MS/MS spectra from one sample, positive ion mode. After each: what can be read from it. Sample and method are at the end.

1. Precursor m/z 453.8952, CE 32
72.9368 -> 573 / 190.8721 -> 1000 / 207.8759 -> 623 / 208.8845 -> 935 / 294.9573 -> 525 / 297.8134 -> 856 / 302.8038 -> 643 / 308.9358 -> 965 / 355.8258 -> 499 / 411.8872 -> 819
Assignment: Likely inorganic or metal-containing ion. It comes off at 672 s.

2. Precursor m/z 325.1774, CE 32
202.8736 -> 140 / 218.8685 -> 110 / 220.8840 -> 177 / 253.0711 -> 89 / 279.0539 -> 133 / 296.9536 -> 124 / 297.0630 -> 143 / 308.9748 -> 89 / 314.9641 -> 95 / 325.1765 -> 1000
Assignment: The ion is C19H26NaO3+. This ion alone may not settle the call. It comes off at 672 s.

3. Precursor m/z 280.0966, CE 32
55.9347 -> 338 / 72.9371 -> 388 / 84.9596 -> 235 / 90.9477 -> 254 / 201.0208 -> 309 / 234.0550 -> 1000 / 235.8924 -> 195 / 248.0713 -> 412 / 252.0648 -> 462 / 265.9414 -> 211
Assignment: Probably not a sample metabolite as such: iron adduct ion, FeC10H24O5+. It comes off at 673 s.

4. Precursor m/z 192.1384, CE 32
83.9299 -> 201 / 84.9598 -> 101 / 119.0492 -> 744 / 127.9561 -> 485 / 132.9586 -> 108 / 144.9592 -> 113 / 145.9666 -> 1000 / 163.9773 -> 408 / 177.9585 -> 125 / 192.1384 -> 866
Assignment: The ion is C12H18NO+. Much of the strong signal is not assigned to this ion. The spectrum may be mixed. It comes off at 673 s.

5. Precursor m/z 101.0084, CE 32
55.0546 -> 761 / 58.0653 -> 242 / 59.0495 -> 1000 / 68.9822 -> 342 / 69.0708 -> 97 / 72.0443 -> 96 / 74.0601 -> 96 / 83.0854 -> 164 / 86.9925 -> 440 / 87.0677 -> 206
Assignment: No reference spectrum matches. Formula: undetermined. Mass differences fit CH4O to 68.9822. The spectrum may be mixed. It comes off at 673 s.

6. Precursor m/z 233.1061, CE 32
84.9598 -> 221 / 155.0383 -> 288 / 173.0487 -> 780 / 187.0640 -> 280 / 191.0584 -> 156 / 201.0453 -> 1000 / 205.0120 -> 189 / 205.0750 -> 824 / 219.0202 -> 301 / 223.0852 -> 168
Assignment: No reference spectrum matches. Formula: undetermined. Mass differences fit C2H4 to 205.0750. The spectrum may be mixed. It comes off at 674 s.

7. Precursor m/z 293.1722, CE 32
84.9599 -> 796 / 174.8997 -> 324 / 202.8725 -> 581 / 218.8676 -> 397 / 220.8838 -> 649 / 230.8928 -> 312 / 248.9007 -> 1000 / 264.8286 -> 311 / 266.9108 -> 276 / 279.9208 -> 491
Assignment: Likely inorganic or metal-containing ion. The spectrum may be mixed. It comes off at 674 s.

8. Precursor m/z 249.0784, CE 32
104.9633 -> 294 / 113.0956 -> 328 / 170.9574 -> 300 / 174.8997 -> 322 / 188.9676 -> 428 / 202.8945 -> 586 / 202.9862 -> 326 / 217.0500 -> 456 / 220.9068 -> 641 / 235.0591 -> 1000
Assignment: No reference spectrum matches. Formula: undetermined. It comes off at 675 s.

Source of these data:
Source: Homo sapiens
Instrument: Thermo Q Exactive HF-X Orbitrap
Run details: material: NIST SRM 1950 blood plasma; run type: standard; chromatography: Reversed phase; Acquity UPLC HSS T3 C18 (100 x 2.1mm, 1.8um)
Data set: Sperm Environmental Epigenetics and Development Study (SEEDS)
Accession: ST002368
